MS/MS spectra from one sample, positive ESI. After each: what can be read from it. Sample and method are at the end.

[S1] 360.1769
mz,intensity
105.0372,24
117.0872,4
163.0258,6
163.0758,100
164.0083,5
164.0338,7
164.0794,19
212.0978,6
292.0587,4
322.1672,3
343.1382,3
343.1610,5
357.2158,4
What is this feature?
Tentatively Di(propylene glycol) dibenzoate, CC(COCC(C)OC(=O)c1ccccc1)OC(=O)c1ccccc1 or a related isomer (C20H22O5, [M+NH4]+). This scan alone may not settle the call. (p = 0.60). RT = 5.6 min.
Peaks:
  164.0338 = C8H6NO3+ (C12H20O2 lost)
  163.0758 = C10H11O2+ (C10H15NO3 lost)
Structure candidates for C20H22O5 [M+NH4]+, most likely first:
  Di(propylene glycol) dibenzoate, CC(COCC(C)OC(=O)c1ccccc1)OC(=O)c1ccccc1, p=0.26
  2-(2-benzoyloxypropoxy)propyl benzoate, CC(COC(=O)c1ccccc1)OCC(C)OC(=O)c1ccccc1, p=0.09
  2-(1-benzoyloxypropan-2-yloxy)propyl benzoate, CC(COC(=O)c1ccccc1)OC(C)COC(=O)c1ccccc1, p=0.08
  3-(3-benzoyloxypropoxy)propyl benzoate, O=C(OCCCOCCCOC(=O)c1ccccc1)c1ccccc1, p=0.06
  not listed, p=0.51

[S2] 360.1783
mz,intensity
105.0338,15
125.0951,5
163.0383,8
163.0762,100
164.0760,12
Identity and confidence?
[M+NH4]+ of C20H22O5; best candidate, uncertain: Di(propylene glycol) dibenzoate, CC(COCC(C)OC(=O)c1ccccc1)OC(=O)c1ccccc1. Class: Benzene and substituted derivatives. (p = 0.62). RT = 5.9 min.
Peaks:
  163.0762 = C10H11O2+ (C10H15NO3 lost)
  163.0383 = C9H7O3+ (C11H19NO2 lost)
  125.0951 = C8H13O+
  105.0338 = C7H5O+
Structure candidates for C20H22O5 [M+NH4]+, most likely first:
  Di(propylene glycol) dibenzoate, CC(COCC(C)OC(=O)c1ccccc1)OC(=O)c1ccccc1, p=0.62
  2-(2-benzoyloxypropoxy)propyl benzoate, CC(COC(=O)c1ccccc1)OCC(C)OC(=O)c1ccccc1, p=0.14
  2-(1-benzoyloxypropan-2-yloxy)propyl benzoate, CC(COC(=O)c1ccccc1)OC(C)COC(=O)c1ccccc1, p=0.06
  3-(3-benzoyloxypropoxy)propyl benzoate, O=C(OCCCOCCCOC(=O)c1ccccc1)c1ccccc1, p=0.04
  not listed, p=0.14

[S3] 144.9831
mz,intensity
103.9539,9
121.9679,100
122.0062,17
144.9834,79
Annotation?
Best ion formula, uncertain: C5H2N2NaS+. Much of the strong signal is not assigned to this ion. RT = 5.6 min

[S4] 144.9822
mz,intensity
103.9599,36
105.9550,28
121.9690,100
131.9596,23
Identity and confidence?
Likely inorganic or metal-containing ion. (p = 0.80). RT = 5.7 min

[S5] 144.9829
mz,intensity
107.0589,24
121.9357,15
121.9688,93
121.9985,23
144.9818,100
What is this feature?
Best ion formula, uncertain: C5H2N2NaS+. Much of the strong signal is not assigned to this ion. RT = 5.6 min

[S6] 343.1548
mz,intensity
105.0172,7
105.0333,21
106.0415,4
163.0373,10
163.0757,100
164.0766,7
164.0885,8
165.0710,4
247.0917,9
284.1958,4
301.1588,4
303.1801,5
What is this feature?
[M+H]+ of C20H22O5; best candidate, uncertain: Di(propylene glycol) dibenzoate, CC(COCC(C)OC(=O)c1ccccc1)OC(=O)c1ccccc1. Class: Benzene and substituted derivatives. This scan alone may not settle the call. (p = 0.57). RT = 5.9 min.
Peaks:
  165.0710 = C13H9+ (C7H14O5 lost)
  163.0757 = C10H11O2+ (C10H12O3 lost)
  163.0373 = C9H7O3+ (C11H16O2 lost)
  105.0333 = C7H5O+
  105.0172 = C3H5O4+
Structure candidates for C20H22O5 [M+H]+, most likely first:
  Di(propylene glycol) dibenzoate, CC(COCC(C)OC(=O)c1ccccc1)OC(=O)c1ccccc1, p=0.57
  2-(2-benzoyloxypropoxy)propyl benzoate, CC(COC(=O)c1ccccc1)OCC(C)OC(=O)c1ccccc1, p=0.10
  3-(3-benzoyloxypropoxy)propyl benzoate, O=C(OCCCOCCCOC(=O)c1ccccc1)c1ccccc1, p=0.09
  2-(1-benzoyloxypropan-2-yloxy)propyl benzoate, CC(COC(=O)c1ccccc1)OC(C)COC(=O)c1ccccc1, p=0.08
  not listed, p=0.16

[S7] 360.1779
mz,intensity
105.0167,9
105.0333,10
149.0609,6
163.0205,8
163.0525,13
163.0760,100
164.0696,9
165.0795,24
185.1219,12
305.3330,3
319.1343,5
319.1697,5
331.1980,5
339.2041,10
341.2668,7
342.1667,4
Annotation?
Likely Di(propylene glycol) dibenzoate, CC(COCC(C)OC(=O)c1ccccc1)OC(=O)c1ccccc1 or a close isomer (C20H22O5, [M+NH4]+). Class: Benzene and substituted derivatives. This scan alone may not settle the call. (p = 0.78). RT = 6.1 min.
Peaks:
  164.0696 = C9H10NO2+ (C11H16O3 lost)
  163.0760 = C10H11O2+ (C10H15NO3 lost)
  163.0525 = C13H7+ (C7H19NO5 lost)
  149.0609 = C9H9O2+
  105.0333 = C7H5O+
  105.0167 = C3H5O4+
Structure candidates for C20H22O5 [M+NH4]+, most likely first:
  Di(propylene glycol) dibenzoate, CC(COCC(C)OC(=O)c1ccccc1)OC(=O)c1ccccc1, p=0.46
  2-(2-benzoyloxypropoxy)propyl benzoate, CC(COC(=O)c1ccccc1)OCC(C)OC(=O)c1ccccc1, p=0.19
  2-(1-benzoyloxypropan-2-yloxy)propyl benzoate, CC(COC(=O)c1ccccc1)OC(C)COC(=O)c1ccccc1, p=0.09
  3-(3-benzoyloxypropoxy)propyl benzoate, O=C(OCCCOCCCOC(=O)c1ccccc1)c1ccccc1, p=0.08
  not listed, p=0.18

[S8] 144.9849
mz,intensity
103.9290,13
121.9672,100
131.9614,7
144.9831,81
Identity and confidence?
Likely inorganic or metal-containing ion. This scan alone may not settle the call. (p = 0.75). RT = 6.3 min

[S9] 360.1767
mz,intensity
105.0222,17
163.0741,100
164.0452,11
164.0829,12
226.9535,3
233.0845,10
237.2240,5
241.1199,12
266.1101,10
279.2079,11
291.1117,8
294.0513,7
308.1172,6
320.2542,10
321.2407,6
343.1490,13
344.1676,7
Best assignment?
Likely Di(propylene glycol) dibenzoate, CC(COCC(C)OC(=O)c1ccccc1)OC(=O)c1ccccc1 or a close isomer (C20H22O5, [M+NH4]+). Class: Benzene and substituted derivatives. This scan alone may not settle the call. (p = 0.78). RT = 5.8 min.
Peaks:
  241.1199 = C16H17O2+ (C4H9NO3 lost)
  163.0741 = C10H11O2+ (C10H15NO3 lost)
Structure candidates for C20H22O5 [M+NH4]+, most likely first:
  Di(propylene glycol) dibenzoate, CC(COCC(C)OC(=O)c1ccccc1)OC(=O)c1ccccc1, p=0.46
  2-(2-benzoyloxypropoxy)propyl benzoate, CC(COC(=O)c1ccccc1)OCC(C)OC(=O)c1ccccc1, p=0.19
  2-(1-benzoyloxypropan-2-yloxy)propyl benzoate, CC(COC(=O)c1ccccc1)OC(C)COC(=O)c1ccccc1, p=0.09
  3-(3-benzoyloxypropoxy)propyl benzoate, O=C(OCCCOCCCOC(=O)c1ccccc1)c1ccccc1, p=0.08
  not listed, p=0.18

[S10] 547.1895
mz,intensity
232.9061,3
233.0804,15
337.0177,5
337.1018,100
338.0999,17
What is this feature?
Formula candidates: C26H31N2O11+, score 0.16. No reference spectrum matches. RT = 6.2 min

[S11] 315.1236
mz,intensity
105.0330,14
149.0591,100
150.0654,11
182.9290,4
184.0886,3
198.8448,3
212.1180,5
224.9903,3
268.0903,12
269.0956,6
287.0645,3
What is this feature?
[M+H]+ of C18H18O5, probably Diethylene glycol dibenzoate, O=C(OCCOCCOC(=O)c1ccccc1)c1ccccc1. (p = 0.86). RT = 5.8 min.
Peaks:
  149.0591 = C9H9O2+ (*CCOC(=O)c1ccccc1)
  105.0330 = C7H5O+ benzoyl
Structure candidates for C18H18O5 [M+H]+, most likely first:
  Diethylene glycol dibenzoate, O=C(OCCOCCOC(=O)c1ccccc1)c1ccccc1, p=0.86
  not listed, p=0.14

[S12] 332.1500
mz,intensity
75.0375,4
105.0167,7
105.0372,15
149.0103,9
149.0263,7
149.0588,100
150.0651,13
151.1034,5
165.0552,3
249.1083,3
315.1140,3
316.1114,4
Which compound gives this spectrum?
Ion C18H22NO5+, likely [M+NH4]+ of C18H18O5; structure open. (p = 0.73). RT = 6.0 min.
Peaks:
  149.0588 = C9H9O2+ (C9H13NO3 lost)
  105.0167 = C3H5O4+
Structure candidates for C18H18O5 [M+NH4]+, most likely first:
  Diethylene glycol dibenzoate, O=C(OCCOCCOC(=O)c1ccccc1)c1ccccc1, p=0.38
  not listed, p=0.62

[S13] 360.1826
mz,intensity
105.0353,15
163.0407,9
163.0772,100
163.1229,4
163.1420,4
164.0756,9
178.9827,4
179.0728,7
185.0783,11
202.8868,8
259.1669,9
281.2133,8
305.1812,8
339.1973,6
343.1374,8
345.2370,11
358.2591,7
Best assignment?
Ion C20H26NO5+, likely [M+NH4]+ of C20H22O5; structure open. Class: Benzene and substituted derivatives. This scan alone may not settle the call. (p = 0.88). RT = 6.3 min.
Peaks:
  259.1669 = C17H23O2+ (C3H3NO3 lost)
  163.0772 = C10H11O2+ (C10H15NO3 lost)
  105.0353 = C7H5O+
Structure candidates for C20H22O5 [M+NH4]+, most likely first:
  Di(propylene glycol) dibenzoate, CC(COCC(C)OC(=O)c1ccccc1)OC(=O)c1ccccc1, p=0.27
  2-(2-benzoyloxypropoxy)propyl benzoate, CC(COC(=O)c1ccccc1)OCC(C)OC(=O)c1ccccc1, p=0.11
  3-(3-benzoyloxypropoxy)propyl benzoate, O=C(OCCCOCCCOC(=O)c1ccccc1)c1ccccc1, p=0.07
  2-(1-benzoyloxypropan-2-yloxy)propyl benzoate, CC(COC(=O)c1ccccc1)OC(C)COC(=O)c1ccccc1, p=0.06
  not listed, p=0.49

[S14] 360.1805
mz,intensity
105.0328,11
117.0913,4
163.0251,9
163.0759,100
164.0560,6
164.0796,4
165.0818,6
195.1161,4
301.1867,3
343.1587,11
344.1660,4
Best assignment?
Tentatively Di(propylene glycol) dibenzoate, CC(COCC(C)OC(=O)c1ccccc1)OC(=O)c1ccccc1 or a related isomer (C20H22O5, [M+NH4]+). (p = 0.62). RT = 5.6 min.
Peaks:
  164.0560 = C5H10NO5+ (C15H16 lost)
  163.0759 = C10H11O2+ (C10H15NO3 lost)
  117.0913 = C6H13O2+
  105.0328 = C7H5O+
Structure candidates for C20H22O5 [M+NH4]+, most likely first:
  Di(propylene glycol) dibenzoate, CC(COCC(C)OC(=O)c1ccccc1)OC(=O)c1ccccc1, p=0.14
  2-(2-benzoyloxypropoxy)propyl benzoate, CC(COC(=O)c1ccccc1)OCC(C)OC(=O)c1ccccc1, p=0.10
  2-(1-benzoyloxypropan-2-yloxy)propyl benzoate, CC(COC(=O)c1ccccc1)OC(C)COC(=O)c1ccccc1, p=0.08
  3-(3-benzoyloxypropoxy)propyl benzoate, O=C(OCCCOCCCOC(=O)c1ccccc1)c1ccccc1, p=0.07
  not listed, p=0.61

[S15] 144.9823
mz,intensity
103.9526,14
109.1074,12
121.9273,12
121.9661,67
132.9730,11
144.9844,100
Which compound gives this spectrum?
Best ion formula, uncertain: C5H2N2NaS+. This scan alone may not settle the call. RT = 6.3 min

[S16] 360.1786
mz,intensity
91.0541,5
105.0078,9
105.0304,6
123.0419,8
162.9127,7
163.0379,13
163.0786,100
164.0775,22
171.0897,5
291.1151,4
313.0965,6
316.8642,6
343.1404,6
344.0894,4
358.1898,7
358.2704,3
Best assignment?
The ion is C20H26NO5+. This scan alone may not settle the call. Much of the strong signal is not assigned to this ion. RT = 5.5 min

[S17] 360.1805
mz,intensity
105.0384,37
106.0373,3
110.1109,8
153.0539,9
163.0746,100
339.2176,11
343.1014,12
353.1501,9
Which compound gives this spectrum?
Best ion formula, uncertain: C20H26NO5+. (p = 0.63). RT = 5.7 min.
Peaks:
  163.0746 = C10H11O2+ (C10H15NO3 lost)
  153.0539 = C8H9O3+
Structure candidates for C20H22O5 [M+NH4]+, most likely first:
  Di(propylene glycol) dibenzoate, CC(COCC(C)OC(=O)c1ccccc1)OC(=O)c1ccccc1, p=0.29
  2-(2-benzoyloxypropoxy)propyl benzoate, CC(COC(=O)c1ccccc1)OCC(C)OC(=O)c1ccccc1, p=0.19
  2-(1-benzoyloxypropan-2-yloxy)propyl benzoate, CC(COC(=O)c1ccccc1)OC(C)COC(=O)c1ccccc1, p=0.06
  3-(3-benzoyloxypropoxy)propyl benzoate, O=C(OCCCOCCCOC(=O)c1ccccc1)c1ccccc1, p=0.04
  not listed, p=0.42

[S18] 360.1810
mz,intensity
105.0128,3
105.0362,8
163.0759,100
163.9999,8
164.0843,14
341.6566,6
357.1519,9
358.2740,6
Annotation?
Tentatively Di(propylene glycol) dibenzoate, CC(COCC(C)OC(=O)c1ccccc1)OC(=O)c1ccccc1 or a related isomer (C20H22O5, [M+NH4]+). This scan alone may not settle the call. (p = 0.60). RT = 5.6 min.
Peaks:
  163.0759 = C10H11O2+ (C10H15NO3 lost)
Structure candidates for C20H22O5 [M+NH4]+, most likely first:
  Di(propylene glycol) dibenzoate, CC(COCC(C)OC(=O)c1ccccc1)OC(=O)c1ccccc1, p=0.26
  2-(2-benzoyloxypropoxy)propyl benzoate, CC(COC(=O)c1ccccc1)OCC(C)OC(=O)c1ccccc1, p=0.09
  2-(1-benzoyloxypropan-2-yloxy)propyl benzoate, CC(COC(=O)c1ccccc1)OC(C)COC(=O)c1ccccc1, p=0.08
  3-(3-benzoyloxypropoxy)propyl benzoate, O=C(OCCCOCCCOC(=O)c1ccccc1)c1ccccc1, p=0.06
  not listed, p=0.51

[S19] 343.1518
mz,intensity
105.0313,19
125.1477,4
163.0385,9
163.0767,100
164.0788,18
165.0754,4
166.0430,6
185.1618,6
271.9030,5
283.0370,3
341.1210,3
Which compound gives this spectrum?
Likely Di(propylene glycol) dibenzoate, CC(COCC(C)OC(=O)c1ccccc1)OC(=O)c1ccccc1 or a close isomer (C20H22O5, [M+H]+). Class: Benzene and substituted derivatives. This scan alone may not settle the call. (p = 0.79). RT = 5.9 min.
Peaks:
  165.0754 = C6H13O5+ (C14H10 lost)
  163.0767 = C10H11O2+ (C10H12O3 lost)
  163.0385 = C9H7O3+ (C11H16O2 lost)
Structure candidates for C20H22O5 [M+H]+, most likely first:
  Di(propylene glycol) dibenzoate, CC(COCC(C)OC(=O)c1ccccc1)OC(=O)c1ccccc1, p=0.39
  2-(2-benzoyloxypropoxy)propyl benzoate, CC(COC(=O)c1ccccc1)OCC(C)OC(=O)c1ccccc1, p=0.09
  3-(3-benzoyloxypropoxy)propyl benzoate, O=C(OCCCOCCCOC(=O)c1ccccc1)c1ccccc1, p=0.08
  2-(1-benzoyloxypropan-2-yloxy)propyl benzoate, CC(COC(=O)c1ccccc1)OC(C)COC(=O)c1ccccc1, p=0.07
  not listed, p=0.37

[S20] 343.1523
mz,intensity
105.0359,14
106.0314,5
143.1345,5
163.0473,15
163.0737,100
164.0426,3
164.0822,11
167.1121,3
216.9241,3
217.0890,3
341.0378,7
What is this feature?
Likely Di(propylene glycol) dibenzoate, CC(COCC(C)OC(=O)c1ccccc1)OC(=O)c1ccccc1 or a close isomer (C20H22O5, [M+H]+). Class: Benzene and substituted derivatives. This scan alone may not settle the call. (p = 0.79). RT = 5.4 min.
Peaks:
  163.0737 = C10H11O2+ (C10H12O3 lost)
Structure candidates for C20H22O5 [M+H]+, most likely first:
  Di(propylene glycol) dibenzoate, CC(COCC(C)OC(=O)c1ccccc1)OC(=O)c1ccccc1, p=0.39
  2-(2-benzoyloxypropoxy)propyl benzoate, CC(COC(=O)c1ccccc1)OCC(C)OC(=O)c1ccccc1, p=0.09
  3-(3-benzoyloxypropoxy)propyl benzoate, O=C(OCCCOCCCOC(=O)c1ccccc1)c1ccccc1, p=0.08
  2-(1-benzoyloxypropan-2-yloxy)propyl benzoate, CC(COC(=O)c1ccccc1)OC(C)COC(=O)c1ccccc1, p=0.07
  not listed, p=0.37

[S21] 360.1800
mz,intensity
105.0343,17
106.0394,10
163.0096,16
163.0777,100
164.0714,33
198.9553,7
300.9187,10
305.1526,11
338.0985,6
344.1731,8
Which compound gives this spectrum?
Best ion formula, uncertain: C20H26NO5+. This scan alone may not settle the call. Much of the strong signal is not assigned to this ion. RT = 6.1 min

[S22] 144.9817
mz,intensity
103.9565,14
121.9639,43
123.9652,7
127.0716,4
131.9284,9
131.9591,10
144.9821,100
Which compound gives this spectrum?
Likely inorganic or metal-containing ion. (p = 0.80). RT = 6.3 min

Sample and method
MS platform: maXis
Run type: pooled QC
Method: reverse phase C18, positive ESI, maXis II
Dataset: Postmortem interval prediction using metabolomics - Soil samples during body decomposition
